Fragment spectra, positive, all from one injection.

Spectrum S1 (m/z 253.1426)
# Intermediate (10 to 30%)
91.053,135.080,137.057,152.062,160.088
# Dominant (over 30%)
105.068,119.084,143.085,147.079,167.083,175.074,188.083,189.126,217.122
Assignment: Likely formula C14H20O4 ([M+H]+, ion C14H21O4+). Eluted at 201 s.
Peak formulas, by exact mass: 217.122: C14H17O2+ loss of 2 H2O | 189.126: C13H17O+ loss of CH2O2 + H2O | 175.074: C11H11O2+ loss of C3H10O2 | 147.079: C10H11O+ | 143.085: C11H11+ | 135.080: C9H11O+ | 119.084: C9H11+ | 91.053: C7H7+

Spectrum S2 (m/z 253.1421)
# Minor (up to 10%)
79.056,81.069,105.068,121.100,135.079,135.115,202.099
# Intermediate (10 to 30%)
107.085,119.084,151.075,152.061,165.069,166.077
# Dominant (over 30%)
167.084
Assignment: Likely formula C14H20O4 ([M+H]+, ion C14H21O4+). A better scan would help confirm this. Eluted at 203 s.
Peak formulas, by exact mass: 167.084: C13H11+ loss of CH10O4 | 165.069: C13H9+ loss of CH12O4 | 151.075: C9H11O2+ | 135.079: C9H11O+ | 121.100: C9H13+ | 119.084: C9H11+ | 107.085: C8H11+ | 81.069: C6H9+

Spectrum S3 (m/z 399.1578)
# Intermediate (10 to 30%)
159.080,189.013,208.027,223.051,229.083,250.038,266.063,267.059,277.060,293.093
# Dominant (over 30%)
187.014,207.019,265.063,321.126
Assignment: Likely metal adduct ion. Eluted at 319 s.

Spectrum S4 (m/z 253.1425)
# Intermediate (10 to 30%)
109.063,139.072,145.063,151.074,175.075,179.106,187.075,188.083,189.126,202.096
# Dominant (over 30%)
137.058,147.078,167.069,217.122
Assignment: Ion formula probably C14H21O4+. Eluted at 198 s.
Peak formulas, by exact mass: 217.122: C14H17O2+ loss of 2 H2O | 189.126: C13H17O+ loss of CH2O2 + H2O | 187.075: C12H11O2+ loss of C2H10O2 | 179.106: C11H15O2+ loss of C3H6O2 | 175.075: C11H11O2+ loss of C3H10O2 | 167.069: C9H11O3+ loss of C5H10O | 151.074: C9H11O2+ | 137.058: C8H9O2+
Ranked candidates for C14H20O4 [M+H]+: illifunone C, C=CCC1CC2(O)CC(C(C)(C)O)OC2=CC1=O 0.10 | other 0.90

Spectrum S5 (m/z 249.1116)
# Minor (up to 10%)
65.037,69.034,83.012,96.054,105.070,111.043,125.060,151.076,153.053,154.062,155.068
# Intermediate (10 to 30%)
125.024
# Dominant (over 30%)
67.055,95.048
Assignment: Likely formula C14H16O4 ([M+H]+, ion C14H17O4+). Eluted at 215 s.
Peak formulas, by exact mass: 153.053: C8H9O3+ loss of C6H8O | 151.076: C9H11O2+ loss of C5H6O2 | 125.060: C7H9O2+ | 125.024: C6H5O3+ | 111.043: C6H7O2+ | 105.070: C8H9+ | 95.048: C6H7O+ | 83.012: C4H3O2+ | 69.034: C4H5O+ | 67.055: C5H7+

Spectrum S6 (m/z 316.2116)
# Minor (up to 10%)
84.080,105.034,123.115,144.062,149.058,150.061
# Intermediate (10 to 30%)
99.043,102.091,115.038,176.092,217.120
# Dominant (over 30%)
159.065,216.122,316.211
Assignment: [M+H]+ of C16H29NO5; best candidate, uncertain: COC(=O)CCC(=O)OCCN1C(C)(C)CC(O)CC1(C)C. Eluted at 91 s.
Peak formulas, by exact mass: 316.211: C16H30NO5+ precursor | 217.120: C14H17O2+ loss of C2H13NO3 | 216.122: C10H18NO4+ | 176.092: C7H14NO4+ | 159.065: C7H11O4+ | 149.058: C9H9O2+ | 115.038: C5H7O3+ | 105.034: C7H5O+ | 102.091: C5H12NO+ | 99.043: C5H7O2+ | 84.080: C5H10N+
Ranked candidates for C16H29NO5 [M+H]+: COC(=O)CCC(=O)OCCN1C(C)(C)CC(O)CC1(C)C 0.53 | C=C(CC(=O)OC)OOCCN1C(C)(C)CC(O)CC1(C)C 0.06 | COC(=O)CCC(=O)OCCN1C(C)(C)CCC(O)C1(C)C 0.03 | other 0.38

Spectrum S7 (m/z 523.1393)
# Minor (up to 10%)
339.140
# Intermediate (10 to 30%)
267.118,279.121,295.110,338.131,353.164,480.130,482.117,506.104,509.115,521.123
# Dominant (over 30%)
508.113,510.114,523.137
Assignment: Precursor loses HNCO to 480.130. Formula: undetermined. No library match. Eluted at 170 s.

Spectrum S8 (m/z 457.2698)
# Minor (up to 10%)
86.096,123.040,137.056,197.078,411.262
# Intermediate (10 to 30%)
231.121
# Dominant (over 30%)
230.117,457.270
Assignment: Ion formula probably C26H37N2O5+. Eluted at 227 s.
Peak formulas, by exact mass: 457.270: C26H37N2O5+ precursor | 411.262: C25H35N2O3+ loss of CH2O2 | 230.117: C14H16NO2+

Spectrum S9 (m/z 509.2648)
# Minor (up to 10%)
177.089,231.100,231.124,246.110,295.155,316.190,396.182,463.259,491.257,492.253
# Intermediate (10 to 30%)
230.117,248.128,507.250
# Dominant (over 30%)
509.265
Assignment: Ion formula probably C29H37N2O6+. Eluted at 216 s.
Peak formulas, by exact mass: 509.265: C29H37N2O6+ precursor | 463.259: C28H35N2O4+ loss of CH2O2 | 396.182: C23H26NO5+ | 316.190: C19H26NO3+ | 295.155: C16H23O5+ | 248.128: C14H18NO3+ | 246.110: C14H16NO3+ | 231.100: C14H15O3+ | 230.117: C14H16NO2+ | 177.089: C11H13O2+

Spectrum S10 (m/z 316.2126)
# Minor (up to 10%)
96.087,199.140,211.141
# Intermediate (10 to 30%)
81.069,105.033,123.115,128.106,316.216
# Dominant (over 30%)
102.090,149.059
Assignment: Likely formula C16H29NO5 ([M+H]+, ion C16H30NO5+). Class: Fatty Acyls. Eluted at 131 s.
Peak formulas, by exact mass: 149.059: C9H9O2+ | 128.106: C7H14NO+ | 123.115: C9H15+ | 105.033: C7H5O+ | 102.090: C5H12NO+ | 81.069: C6H9+
Ranked candidates for C16H29NO5 [M+H]+: COC(=O)CCC(=O)OCCN1C(C)(C)CC(O)CC1(C)C 0.21 | COC(=O)CCC(=O)OC1CC(C)(C)N(CCO)C(C)(C)C1 (in silico) 0.06 | other 0.73

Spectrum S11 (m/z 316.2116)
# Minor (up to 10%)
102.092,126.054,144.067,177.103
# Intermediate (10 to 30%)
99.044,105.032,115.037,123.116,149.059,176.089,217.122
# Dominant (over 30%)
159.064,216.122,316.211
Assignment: [M+H]+ of C16H29NO5; best candidate, uncertain: COC(=O)CCC(=O)OCCN1C(C)(C)CC(O)CC1(C)C. Eluted at 88 s.
Peak formulas, by exact mass: 316.211: C16H30NO5+ precursor | 217.122: C14H17O2+ loss of C2H13NO3 | 216.122: C10H18NO4+ | 159.064: C7H11O4+ | 149.059: C9H9O2+ | 126.054: C6H8NO2+ | 123.116: C9H15+ | 102.092: C5H12NO+ | 99.044: C5H7O2+
Ranked candidates for C16H29NO5 [M+H]+: COC(=O)CCC(=O)OCCN1C(C)(C)CC(O)CC1(C)C 0.52 | C=C(CC(=O)OC)OOCCN1C(C)(C)CC(O)CC1(C)C 0.06 | COC(=O)CCC(=O)OCCN1C(C)(C)CCC(O)C1(C)C 0.03 | other 0.39

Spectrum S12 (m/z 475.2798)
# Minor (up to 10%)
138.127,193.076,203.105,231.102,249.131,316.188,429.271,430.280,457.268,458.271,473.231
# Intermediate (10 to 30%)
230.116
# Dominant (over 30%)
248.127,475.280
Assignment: Ion formula probably C26H39N2O6+. Eluted at 208 s.
Peak formulas, by exact mass: 475.280: C26H39N2O6+ precursor | 457.268: C26H37N2O5+ loss of H2O | 429.271: C25H37N2O4+ loss of CH2O2 | 316.188: C19H26NO3+ | 248.127: C14H18NO3+ | 231.102: C14H15O3+ | 230.116: C14H16NO2+ | 203.105: C13H15O2+ | 193.076: C13H9N2+ | 138.127: C9H16N+

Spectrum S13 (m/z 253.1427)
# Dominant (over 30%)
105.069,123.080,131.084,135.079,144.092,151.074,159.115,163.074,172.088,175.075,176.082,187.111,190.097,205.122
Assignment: Likely formula C14H20O4 ([M+H]+, ion C14H21O4+). Eluted at 191 s.
Peak formulas, by exact mass: 205.122: C13H17O2+ loss of CH4O2 | 187.111: C13H15O+ loss of CH6O3 | 175.075: C11H11O2+ loss of C3H10O2 | 163.074: C10H11O2+ loss of C4H10O2 | 159.115: C12H15+ loss of C2H6O4 | 151.074: C9H11O2+ | 135.079: C9H11O+ | 131.084: C10H11+ | 123.080: C8H11O+ | 105.069: C8H9+

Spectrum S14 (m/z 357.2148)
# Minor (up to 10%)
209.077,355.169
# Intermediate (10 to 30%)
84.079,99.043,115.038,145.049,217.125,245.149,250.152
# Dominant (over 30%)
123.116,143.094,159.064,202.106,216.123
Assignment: Likely magnesium adduct ion: MgC17H34N2O2Cl+. Eluted at 174 s.

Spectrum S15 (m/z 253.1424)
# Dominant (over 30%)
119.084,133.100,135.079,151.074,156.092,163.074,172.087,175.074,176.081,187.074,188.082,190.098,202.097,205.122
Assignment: Likely formula C14H20O4 ([M+H]+, ion C14H21O4+). Eluted at 189 s.
Peak formulas, by exact mass: 205.122: C13H17O2+ loss of CH4O2 | 187.074: C12H11O2+ loss of C2H10O2 | 175.074: C11H11O2+ loss of C3H10O2 | 163.074: C10H11O2+ loss of C4H10O2 | 151.074: C9H11O2+ | 135.079: C9H11O+ | 133.100: C10H13+ | 119.084: C9H11+

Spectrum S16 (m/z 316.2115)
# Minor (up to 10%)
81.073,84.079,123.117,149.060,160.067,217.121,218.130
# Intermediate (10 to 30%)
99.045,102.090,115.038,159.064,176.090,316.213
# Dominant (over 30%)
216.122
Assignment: [M+H]+ of C16H29NO5; best candidate, uncertain: COC(=O)CCC(=O)OCCN1C(C)(C)CC(O)CC1(C)C. Eluted at 89 s.
Peak formulas, by exact mass: 316.213: C16H30NO5+ precursor | 217.121: C14H17O2+ loss of C2H13NO3 | 216.122: C10H18NO4+ | 176.090: C7H14NO4+ | 159.064: C7H11O4+ | 149.060: C9H9O2+ | 123.117: C9H15+ | 115.038: C5H7O3+ | 102.090: C5H12NO+ | 99.045: C5H7O2+
Ranked candidates for C16H29NO5 [M+H]+: COC(=O)CCC(=O)OCCN1C(C)(C)CC(O)CC1(C)C 0.54 | C=C(CC(=O)OC)OOCCN1C(C)(C)CC(O)CC1(C)C 0.06 | COC(=O)CCC(=O)OCCN1C(C)(C)CCC(O)C1(C)C 0.03 | other 0.37

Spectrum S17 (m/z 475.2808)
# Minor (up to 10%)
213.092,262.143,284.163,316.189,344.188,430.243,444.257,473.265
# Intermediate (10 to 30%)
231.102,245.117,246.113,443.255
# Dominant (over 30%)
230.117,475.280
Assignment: Precursor loses CH4O to 443.255. Formula candidates: C26H39N2O6+, score 0.20. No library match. Eluted at 217 s.

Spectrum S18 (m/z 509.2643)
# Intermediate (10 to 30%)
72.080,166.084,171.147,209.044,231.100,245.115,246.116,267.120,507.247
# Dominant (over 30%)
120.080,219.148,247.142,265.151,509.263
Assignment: Ion formula probably C29H37N2O6+. A better scan would help confirm this. Eluted at 222 s.
Peak formulas, by exact mass: 509.263: C29H37N2O6+ precursor | 267.120: C14H19O5+ | 247.142: C14H19N2O2+ | 245.115: C10H17N2O5+ | 231.100: C14H15O3+ | 219.148: C13H19N2O+ | 209.044: C10H9O5+ | 166.084: C9H12NO2+ | 120.080: C8H10N+ | 72.080: C4H10N+

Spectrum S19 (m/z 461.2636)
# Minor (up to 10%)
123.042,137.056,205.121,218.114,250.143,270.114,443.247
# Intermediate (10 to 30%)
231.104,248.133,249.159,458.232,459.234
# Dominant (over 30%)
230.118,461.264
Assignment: Ion formula probably C25H37N2O6+. A better scan would help confirm this. Eluted at 205 s.
Peak formulas, by exact mass: 461.264: C25H37N2O6+ precursor | 270.114: C16H16NO3+ | 250.143: C14H20NO3+ | 249.159: C14H21N2O2+ | 230.118: C14H16NO2+ | 205.121: C13H17O2+ | 137.056: C3H9N2O4+

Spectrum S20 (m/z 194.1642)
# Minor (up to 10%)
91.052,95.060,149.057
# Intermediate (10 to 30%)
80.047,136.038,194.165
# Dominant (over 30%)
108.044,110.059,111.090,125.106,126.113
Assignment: Ion formula probably C11H20N3+. This spectrum alone may not be enough to confirm it. Much of the strong signal is not assigned to this ion. Eluted at 82 s.

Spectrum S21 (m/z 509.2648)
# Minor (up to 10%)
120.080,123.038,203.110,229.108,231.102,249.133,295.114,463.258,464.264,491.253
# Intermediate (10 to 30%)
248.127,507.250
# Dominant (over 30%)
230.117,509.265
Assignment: Ion formula probably C29H37N2O6+. Eluted at 213 s.
Peak formulas, by exact mass: 509.265: C29H37N2O6+ precursor | 491.253: C29H35N2O5+ loss of H2O | 463.258: C28H35N2O4+ loss of CH2O2 | 248.127: C14H18NO3+ | 231.102: C14H15O3+ | 230.117: C14H16NO2+ | 229.108: C11H17O5+ | 120.080: C8H10N+

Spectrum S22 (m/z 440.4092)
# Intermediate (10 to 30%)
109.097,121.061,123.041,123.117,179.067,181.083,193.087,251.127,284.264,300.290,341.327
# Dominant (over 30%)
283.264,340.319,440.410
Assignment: Ion formula probably C27H54NO3+. Eluted at 316 s.
Peak formulas, by exact mass: 440.410: C27H54NO3+ precursor | 340.319: C21H42NO2+ | 300.290: C18H38NO2+ | 283.264: C18H35O2+ | 123.117: C9H15+

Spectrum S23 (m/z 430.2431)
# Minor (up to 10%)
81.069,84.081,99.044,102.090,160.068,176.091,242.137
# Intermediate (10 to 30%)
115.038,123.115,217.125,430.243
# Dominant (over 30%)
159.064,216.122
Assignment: [M+H]+ of C21H35NO8, probably COC(=O)CCC(=O)OCCN1C(C)(C)CC(OC(=O)CCC(=O)OC)CC1(C)C. Eluted at 176 s.
Peak formulas, by exact mass: 430.243: C21H36NO8+ precursor | 242.137: C12H20NO4+ | 216.122: C10H18NO4+ | 159.064: C7H11O4+ (piece *CCOC(=O)CCC(=O)OC) | 115.038: C5H7O3+ (piece *C(=O)CCC(=O)OC) | 99.044: C5H7O2+
Ranked candidates for C21H35NO8 [M+H]+: COC(=O)CCC(=O)OCCN1C(C)(C)CC(OC(=O)CCC(=O)OC)CC1(C)C 0.78 | other 0.22

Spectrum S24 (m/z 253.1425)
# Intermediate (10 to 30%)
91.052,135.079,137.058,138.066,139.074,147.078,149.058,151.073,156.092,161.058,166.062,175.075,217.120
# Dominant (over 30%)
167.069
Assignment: Ion formula probably C14H21O4+. Eluted at 197 s.
Peak formulas, by exact mass: 217.120: C14H17O2+ loss of 2 H2O | 175.075: C11H11O2+ loss of C3H10O2 | 167.069: C9H11O3+ loss of C5H10O | 139.074: C8H11O2+
Ranked candidates for C14H20O4 [M+H]+: illifunone C, C=CCC1CC2(O)CC(C(C)(C)O)OC2=CC1=O 0.21 | COC1(OC)C(=O)C2C=CC13C(O)CCCC3C2 0.07 | other 0.72

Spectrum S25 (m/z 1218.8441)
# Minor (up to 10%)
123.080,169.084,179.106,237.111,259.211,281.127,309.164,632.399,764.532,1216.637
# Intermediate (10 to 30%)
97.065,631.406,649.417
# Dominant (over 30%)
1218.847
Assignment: Likely formula C62H111N11O13 ([M+H]+, ion C62H112N11O13+). Class: Peptidomimetics. Eluted at 293 s.
Peak formulas, by exact mass: 1218.847: C62H112N11O13+ precursor | 179.106: C11H15O2+ | 123.080: C8H11O+ | 97.065: C6H9O+
Ranked candidates for C62H111N11O13 [M+H]+: Leucinostatin A, CCC(=O)CC(O)CC(C)CC(NC(=O)C1CC(C)CN1C(=O)C=CC(C)CC)C(=O)NC(C(=O)NC(C)(C)C(=O)NC(CC(C)C)C(=O)NC(CC(C)C)C(=O)NC(C)(C)C(=O)NC(C)(C)C(=O)NCCC(=O)NC(C)CN(C)C)C(O)C(C)C 0.30 | Cyclosporin C, CC=CCC(C)C(O)C1C(=O)NC(C(C)O)C(=O)N(C)CC(=O)N(C)C(CC(C)C)C(=O)NC(C(C)C)C(=O)N(C)C(CC(C)C)C(=O)NC(C)C(=O)NC(C)C(=O)N(C)C(CC(C)C)C(=O)N(C)C(CC(C)C)C(=O)N(C)C(C(C)C)C(=O)N1C 0.16 | [8'-Hydroxy-MeBmt]1-CsA, CCC1NC(=O)C(C(O)C(C)CC=CCO)N(C)C(=O)C(C(C)C)N(C)C(=O)C(CC(C)C)N(C)C(=O)C(CC(C)C)N(C)C(=O)C(C)NC(=O)C(C)NC(=O)C(CC(C)C)N(C)C(=O)C(C(C)C)NC(=O)C(CC(C)C)N(C)C(=O)CN(C)C1=O 0.05 | other 0.49

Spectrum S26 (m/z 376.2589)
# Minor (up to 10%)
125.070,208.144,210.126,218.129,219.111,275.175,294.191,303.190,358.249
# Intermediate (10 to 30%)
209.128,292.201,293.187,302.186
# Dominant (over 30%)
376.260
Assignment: [M+H]+ of C21H33N3O3, probably CC(C)(C)C(=O)Nc1cc(NC(=O)C(C)(C)C)cc(NC(=O)C(C)(C)C)c1. Eluted at 264 s.
Peak formulas, by exact mass: 376.260: C21H34N3O3+ precursor | 358.249: C21H32N3O2+ loss of H2O | 302.186: C17H24N3O2+ loss of C4H10O | 292.201: C16H26N3O2+ (piece *Nc1cc(NC(=O)C(C)(C)C)cc(NC(=O)C(C)(C)C)c1) | 275.175: C16H23N2O2+ (piece *c1cc(NC(=O)C(C)(C)C)cc(NC(=O)C(C)(C)C)c1) | 219.111: C12H15N2O2+ | 218.129: C12H16N3O+ | 209.128: C11H17N2O2+ | 208.144: C11H18N3O+ | 125.070: C6H9N2O+
Ranked candidates for C21H33N3O3 [M+H]+: CC(C)(C)C(=O)Nc1cc(NC(=O)C(C)(C)C)cc(NC(=O)C(C)(C)C)c1 0.71 | other 0.29

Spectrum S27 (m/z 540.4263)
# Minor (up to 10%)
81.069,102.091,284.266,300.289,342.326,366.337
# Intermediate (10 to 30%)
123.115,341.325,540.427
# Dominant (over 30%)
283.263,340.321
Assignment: Likely formula C31H57NO6 ([M+H]+, ion C31H58NO6+). Class: Fatty Acyls. Eluted at 317 s.
Peak formulas, by exact mass: 540.427: C31H58NO6+ precursor | 366.337: C23H44NO2+ | 340.321: C21H42NO2+ | 283.263: C18H35O2+ | 123.115: C9H15+ | 102.091: C5H12NO+
Ranked candidates for C31H57NO6 [M+H]+: CCCCCCCCCCCCCCCC(=O)OCCN1C(C)(C)CC(OC(=O)CCC(=O)O)CC1(C)C (in silico) 0.23 | other 0.77

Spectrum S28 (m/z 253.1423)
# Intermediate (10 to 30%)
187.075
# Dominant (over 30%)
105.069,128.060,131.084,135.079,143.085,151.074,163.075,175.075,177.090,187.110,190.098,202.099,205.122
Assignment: Likely formula C14H20O4 ([M+H]+, ion C14H21O4+). Eluted at 193 s.
Peak formulas, by exact mass: 205.122: C13H17O2+ loss of CH4O2 | 187.110: C13H15O+ loss of CH6O3 | 187.075: C12H11O2+ loss of C2H10O2 | 177.090: C11H13O2+ loss of C3H8O2 | 175.075: C11H11O2+ loss of C3H10O2 | 163.075: C10H11O2+ loss of C4H10O2 | 151.074: C9H11O2+ | 143.085: C11H11+ | 135.079: C9H11O+ | 131.084: C10H11+ | 105.069: C8H9+

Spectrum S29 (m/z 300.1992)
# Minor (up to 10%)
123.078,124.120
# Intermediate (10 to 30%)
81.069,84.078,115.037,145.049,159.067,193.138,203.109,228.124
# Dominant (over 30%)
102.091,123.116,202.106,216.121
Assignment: Likely magnesium adduct ion: MgC12H31NO4Na+. Eluted at 159 s.

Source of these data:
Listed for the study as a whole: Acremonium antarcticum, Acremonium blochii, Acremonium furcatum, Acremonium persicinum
MS platform: impact HD
Preparation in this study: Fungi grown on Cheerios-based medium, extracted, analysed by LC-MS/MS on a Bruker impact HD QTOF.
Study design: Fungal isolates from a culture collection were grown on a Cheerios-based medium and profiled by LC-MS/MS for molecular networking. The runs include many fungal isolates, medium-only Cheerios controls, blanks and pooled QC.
Sample metadata: method: LC-MS/MS, Bruker impact HD; medium: Cheerios-based medium
Study: Metabolomic fungi samples grown on a Cheerios-based medium
